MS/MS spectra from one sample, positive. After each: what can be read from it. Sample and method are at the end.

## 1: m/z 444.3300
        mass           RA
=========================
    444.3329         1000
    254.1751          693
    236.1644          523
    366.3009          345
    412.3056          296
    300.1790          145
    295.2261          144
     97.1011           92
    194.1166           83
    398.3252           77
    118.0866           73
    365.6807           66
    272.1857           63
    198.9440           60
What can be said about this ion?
Mass differences fit CH4O to 412.3056, CH2O2 to 398.3252. Fragment formulas: 412.3056 C23H42NO5+, 366.3009 C22H40NO3+, 254.1751 C14H24NO3+, 236.1644 C14H22NO2+. Likely formula C24H45NO6 ([M+H]+, ion C24H46NO6+). (p = 0.73). Observed at 261 s.

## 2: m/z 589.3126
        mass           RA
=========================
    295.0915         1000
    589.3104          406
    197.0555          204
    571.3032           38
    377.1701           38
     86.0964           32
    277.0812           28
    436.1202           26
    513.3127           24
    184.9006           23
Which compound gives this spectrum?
Fragment formulas: 295.0915 C13H15N2O6+, 197.0555 C8H9N2O4+. Tentative composition C31H45N2O9+. (p = 0.53). Observed at 263 s.

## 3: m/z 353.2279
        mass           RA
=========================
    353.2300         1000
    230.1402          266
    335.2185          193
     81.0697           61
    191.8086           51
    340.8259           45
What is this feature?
Mass differences fit H2O to 335.2185. Tentative composition C18H34NaO5+. A better scan would help confirm this. Observed at 270 s.

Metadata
Sample origin: Zea mays, Bacillus subtilis
MS platform: Q-Exactive
Preparation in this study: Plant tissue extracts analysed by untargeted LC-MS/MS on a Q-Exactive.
Material: seed
Time: time point T3
Study: Corn Time Laps II
Keywords: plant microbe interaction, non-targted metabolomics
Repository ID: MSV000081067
